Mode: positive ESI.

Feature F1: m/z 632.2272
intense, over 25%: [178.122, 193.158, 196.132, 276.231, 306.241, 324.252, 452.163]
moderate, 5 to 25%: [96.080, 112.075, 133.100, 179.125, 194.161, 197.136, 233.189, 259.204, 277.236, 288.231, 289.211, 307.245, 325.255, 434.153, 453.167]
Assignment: Precursor loses C6H12O6 to 452.163. Small ions: 133.100 C10H13+, 112.075 C6H10NO+, 96.080 C6H10N+. It comes off at 369 s.

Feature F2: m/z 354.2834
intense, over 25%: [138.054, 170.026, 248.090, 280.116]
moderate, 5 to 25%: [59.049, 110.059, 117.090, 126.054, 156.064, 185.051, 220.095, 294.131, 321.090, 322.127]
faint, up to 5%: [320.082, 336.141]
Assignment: Ion formula C17H40NO6+; adduct and structure open. A better scan would help confirm this. Some main peaks are unassigned, so the spectrum may be mixed. It comes off at 300 s.

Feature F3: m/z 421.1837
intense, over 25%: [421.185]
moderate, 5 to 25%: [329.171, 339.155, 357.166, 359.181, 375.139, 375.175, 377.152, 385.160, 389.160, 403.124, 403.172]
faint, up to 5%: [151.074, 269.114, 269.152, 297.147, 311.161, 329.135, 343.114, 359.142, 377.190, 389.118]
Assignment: Ion formula C22H29O8+; adduct and structure open. A better scan would help confirm this. It comes off at 321 s.

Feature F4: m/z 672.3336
intense, over 25%: [173.116 [C9H17O3+], 229.142 [C12H21O4+], 278.114 [C11H21NO5P+], 285.168 [C15H25O5+], 303.179 [C15H27O6+], 334.139 [C14H25NO6P+], 352.150 [C14H27NO7P+], 531.313 [C27H47O10+ (loss of C2H8NO4P)], 580.284 [C26H47NO11P+ (loss of C3H8O3)]]
moderate, 5 to 25%: [103.038 [C4H7O3+], 109.100 [C8H13+], 155.106 [C9H15O2+], 180.137 [C11H18NO+], 198.147 [C11H20NO2+], 211.131 [C12H19O3+], 296.124 [C11H23NO6P+], 301.163 [C15H25O6+], 383.241 [C21H35O6+], 439.267 [C24H39O7+], 457.278 [C24H41O8+], 482.309 [C26H44NO7+ (loss of C3H11O7P)], 506.254]
Assignment: C29H55NO14P+; most likely C29H54NO14P as [M+H]+. No structure assigned. Confidence 0.71. It comes off at 347 s.

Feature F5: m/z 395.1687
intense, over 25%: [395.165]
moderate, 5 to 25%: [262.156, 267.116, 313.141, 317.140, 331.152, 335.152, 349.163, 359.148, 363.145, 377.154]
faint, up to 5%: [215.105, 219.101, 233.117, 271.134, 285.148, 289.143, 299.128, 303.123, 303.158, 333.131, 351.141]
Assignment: Precursor loses CH2O2 + H2O to 331.152, C6H12O6 to 215.105. It comes off at 307 s.

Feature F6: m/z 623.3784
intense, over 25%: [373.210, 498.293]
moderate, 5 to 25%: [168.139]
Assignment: Formula candidates: C35H51N4O6+ (59% of fragment height). It comes off at 403 s.

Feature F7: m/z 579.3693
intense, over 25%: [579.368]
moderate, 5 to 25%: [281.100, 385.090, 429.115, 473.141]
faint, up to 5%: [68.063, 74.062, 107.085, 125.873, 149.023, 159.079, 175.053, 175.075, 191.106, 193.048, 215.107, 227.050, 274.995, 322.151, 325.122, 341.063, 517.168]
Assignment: Ion formula C27H56NaO11+; adduct and structure open. Another ion of the same compound would help confirm this. It comes off at 393 s.

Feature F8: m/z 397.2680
intense, over 25%: [297.252 [C17H33N2O2+ (loss of C4H4O3)], 397.267 [C21H37N2O5+ precursor]]
moderate, 5 to 25%: [279.242 [C17H31N2O+ (loss of C4H6O4)], 379.257 [C21H35N2O4+ (loss of H2O)]]
Assignment: Best ion formula, uncertain: C21H37N2O5+. Confidence 0.57. It comes off at 312 s.

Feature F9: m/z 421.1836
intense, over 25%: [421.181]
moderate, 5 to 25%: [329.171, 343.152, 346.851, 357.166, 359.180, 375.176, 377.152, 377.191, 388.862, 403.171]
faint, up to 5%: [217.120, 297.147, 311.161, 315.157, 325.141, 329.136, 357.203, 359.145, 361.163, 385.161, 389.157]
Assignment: Best ion formula, uncertain: C22H29O8+. It comes off at 350 s.

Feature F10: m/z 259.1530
intense, over 25%: [97.100 [C7H13+ (loss of C6H10O5)], 125.095 [C8H13O+ (loss of C5H10O4)], 189.111 [C9H17O4+ (loss of C4H6O)], 203.127 [C10H19O4+ (loss of C3H4O)], 259.151 [C13H23O5+ precursor]]
moderate, 5 to 25%: [107.084 [C8H11+ (loss of C5H12O5)], 135.080 [C9H11O+ (loss of C4H12O4)], 143.106 [C8H15O2+ (loss of C5H8O3)], 153.090 [C9H13O2+ (loss of C4H10O3)], 157.121 [C9H17O2+ (loss of C4H6O3)], 171.100 [C9H15O3+ (loss of C4H8O2)], 171.116, 185.095, 199.111, 199.146, 213.090, 213.126, 213.162, 217.121, 231.099, 231.134, 241.120]
Assignment: C13H23O5+; most likely C13H22O5 as [M+H]+. No structure assigned. Confidence 0.70. It comes off at 339 s.

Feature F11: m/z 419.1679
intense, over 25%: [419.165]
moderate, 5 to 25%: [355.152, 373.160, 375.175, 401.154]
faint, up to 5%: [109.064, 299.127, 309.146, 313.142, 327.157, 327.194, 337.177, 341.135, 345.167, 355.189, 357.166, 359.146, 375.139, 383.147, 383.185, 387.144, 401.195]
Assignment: Precursor loses CH2O2 to 373.160, C2H4O2 to 359.146, CH2O2 + H2O to 355.152, C2H2O3 to 345.167. Small ions: 109.064 C7H9O+. It comes off at 316 s.

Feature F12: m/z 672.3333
intense, over 25%: [229.142 [C12H21O4+], 278.114 [C11H21NO5P+], 285.168 [C15H25O5+], 303.179 [C15H27O6+], 352.150 [C14H27NO7P+], 531.313 [C27H47O10+ (loss of C2H8NO4P)], 580.285 [C26H47NO11P+ (loss of C3H8O3)]]
moderate, 5 to 25%: [103.038 [C4H7O3+], 109.100 [C8H13+], 155.106 [C9H15O2+], 173.116 [C9H17O3+], 180.137 [C11H18NO+], 198.147 [C11H20NO2+], 211.131 [C12H19O3+], 296.124 [C11H23NO6P+], 301.164, 334.138 [C14H25NO6P+], 383.240 [C21H35O6+], 439.266 [C24H39O7+], 457.277 [C24H41O8+], 482.309 [C26H44NO7+ (loss of C3H11O7P)], 506.247 [C23H41NO9P+ (loss of C6H14O5)]]
Assignment: C29H55NO14P+; most likely C29H54NO14P as [M+H]+. No structure assigned. Confidence 0.71. It comes off at 341 s.

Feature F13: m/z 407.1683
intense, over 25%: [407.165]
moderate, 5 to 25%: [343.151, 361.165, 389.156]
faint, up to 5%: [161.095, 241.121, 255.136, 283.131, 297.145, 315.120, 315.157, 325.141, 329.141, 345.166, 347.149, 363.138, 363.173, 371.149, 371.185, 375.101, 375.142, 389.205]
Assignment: Precursor loses H2O to 389.156, CH2O2 + H2O to 343.151. It comes off at 307 s.

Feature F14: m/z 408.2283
intense, over 25%: [390.217 [C23H33ClNO2+ (loss of H2O)]]
faint, up to 5%: [354.240 [C23H32NO2+ (loss of H3ClO)]]
Assignment: Best ion formula, uncertain: C23H35ClNO3+. Confidence 0.57. It comes off at 308 s.
Possible structures for C23H34ClNO3 [M+H]+ (probability): CCCCCC(O)c1ccc(N2CCC(Cl)C2CC=CCCCC(=O)O)cc1, p=36% | Pinnarine, CC1=CCC2CCCC3(CCCC3C(C)C=CC(O)C=C(Cl)CCOC1=O)N2, p=11% | something else, p=53%

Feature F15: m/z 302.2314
intense, over 25%: [175.147 [C13H19+ (loss of C3H13NO4)], 193.158 [C13H21O+ (loss of C3H11NO3)], 210.184 [C13H24NO+ (loss of C3H8O3)], 228.195 [C13H26NO2+ (loss of C3H6O2)], 284.131, 285.204 [C16H29O4+ (loss of NH3)]]
moderate, 5 to 25%: [56.019, 59.003, 108.856, 121.101 [C9H13+ (loss of C7H19NO4)], 175.098, 180.958, 195.173 [C13H23O+ (loss of C3H9NO3)], 206.126, 211.169, 218.788, 221.252, 229.178 [C13H25O3+ (loss of C3H7NO)], 256.177, 270.115, 284.169, 290.013]
Assignment: Best ion formula, uncertain: C16H32NO4+. A better scan would help confirm this. Confidence 0.82. It comes off at 392 s.

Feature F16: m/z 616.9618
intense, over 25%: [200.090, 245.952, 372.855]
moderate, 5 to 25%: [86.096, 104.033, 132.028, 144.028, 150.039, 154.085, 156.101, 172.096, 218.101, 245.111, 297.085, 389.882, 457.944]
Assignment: Small ions: 172.096 C8H14NO3+, 156.101 C8H14NO2+, 154.085 C8H12NO2+, 144.028 C5H6NO4+, 104.033 C3H6NO3+, 86.096 C5H12N+. Possible markers: 86.096 (leucine or isoleucine immonium). It comes off at 406 s.

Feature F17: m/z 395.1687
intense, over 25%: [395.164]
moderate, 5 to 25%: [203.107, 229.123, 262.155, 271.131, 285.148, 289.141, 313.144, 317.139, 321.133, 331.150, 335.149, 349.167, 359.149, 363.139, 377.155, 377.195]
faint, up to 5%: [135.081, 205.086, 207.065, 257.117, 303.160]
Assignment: Unknown. It comes off at 311 s.

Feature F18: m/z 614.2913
intense, over 25%: [229.142 [C12H21O4+], 245.137 [C12H21O5+], 473.271 [C24H41O9+ (loss of C2H8NO4P)]]
moderate, 5 to 25%: [109.100 [C8H13+], 125.095 [C8H13O+], 155.105 [C9H15O2+], 171.101 [C9H15O3+], 173.116 [C9H17O3+], 180.137 [C11H18NO+], 189.111 [C9H17O4+], 227.126 [C12H19O4+], 278.113 [C11H21NO5P+], 285.168 [C15H25O5+], 296.124 [C11H23NO6P+], 301.163 [C15H25O6+], 334.139 [C14H25NO6P+], 352.150 [C14H27NO7P+], 399.235 [C21H35O7+], 455.261 [C24H39O8+ (loss of C2H10NO5P)], 504.231 [C23H39NO9P+ (loss of C3H10O4)], 522.243 [C23H41NO10P+ (loss of C3H8O3)]]
faint, up to 5%: [424.268]
Assignment: C26H49NO13P+; most likely C26H48NO13P as [M+H]+. No structure assigned. Confidence 0.76. It comes off at 336 s.

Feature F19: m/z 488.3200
intense, over 25%: [308.257 [C19H34NO2+ (loss of C6H12O6)]]
moderate, 5 to 25%: [181.157 [C12H21O+], 290.246 [C19H32NO+ (loss of C6H14O7)], 326.268, 470.309 [C25H44NO7+ (loss of H2O)]]
faint, up to 5%: [278.247 [C18H32NO+]]
Assignment: Tentatively the lipid HexCer 19:2;O2 (C25H45NO8, [M+H]+). Confidence 0.57. It comes off at 419 s.

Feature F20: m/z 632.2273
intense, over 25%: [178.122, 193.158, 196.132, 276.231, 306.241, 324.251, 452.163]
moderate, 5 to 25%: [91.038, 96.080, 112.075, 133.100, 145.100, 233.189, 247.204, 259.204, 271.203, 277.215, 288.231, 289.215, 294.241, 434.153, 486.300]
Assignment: Precursor loses C6H12O6 to 452.163. Small ions: 145.100 C11H13+, 133.100 C10H13+, 112.075 C6H10NO+, 96.080 C6H10N+, 91.038 C3H7O3+. Formula candidates: C26H38N3O15+ (100% of fragment height). It comes off at 361 s.

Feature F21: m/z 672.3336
intense, over 25%: [229.142 [C12H21O4+], 278.113 [C11H21NO5P+], 285.168 [C15H25O5+], 303.178 [C15H27O6+], 352.149 [C14H27NO7P+], 531.313 [C27H47O10+ (loss of C2H8NO4P)], 580.284 [C26H47NO11P+ (loss of C3H8O3)]]
moderate, 5 to 25%: [103.038 [C4H7O3+], 109.100 [C8H13+], 155.105 [C9H15O2+], 173.116 [C9H17O3+], 180.137 [C11H18NO+], 211.132 [C12H19O3+], 296.125, 301.165, 334.139 [C14H25NO6P+], 383.242, 439.266 [C24H39O7+], 457.276 [C24H41O8+], 506.246]
faint, up to 5%: [131.070 [C6H11O3+], 198.148 [C11H20NO2+]]
Assignment: C29H55NO14P+; most likely C29H54NO14P as [M+H]+. No structure assigned. Confidence 0.71. It comes off at 332 s.

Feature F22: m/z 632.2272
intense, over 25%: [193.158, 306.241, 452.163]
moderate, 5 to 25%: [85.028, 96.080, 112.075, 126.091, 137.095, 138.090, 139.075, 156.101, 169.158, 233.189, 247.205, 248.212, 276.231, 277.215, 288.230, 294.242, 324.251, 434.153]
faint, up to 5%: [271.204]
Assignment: Precursor loses C6H12O6 to 452.163. Small ions: 169.158 C11H21O+, 156.101 C8H14NO2+, 139.075 C8H11O2+, 138.090 C8H12NO+, 137.095 C9H13O+, 126.091 C7H12NO+, 112.075 C6H10NO+, 96.080 C6H10N+, 85.028 C4H5O2+. Formula candidates: C26H38N3O15+ (100% of fragment height). It comes off at 393 s.

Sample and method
Source given for the study: environmental samples
Mass spectrometer: LTQ Orbitrap Elite
Study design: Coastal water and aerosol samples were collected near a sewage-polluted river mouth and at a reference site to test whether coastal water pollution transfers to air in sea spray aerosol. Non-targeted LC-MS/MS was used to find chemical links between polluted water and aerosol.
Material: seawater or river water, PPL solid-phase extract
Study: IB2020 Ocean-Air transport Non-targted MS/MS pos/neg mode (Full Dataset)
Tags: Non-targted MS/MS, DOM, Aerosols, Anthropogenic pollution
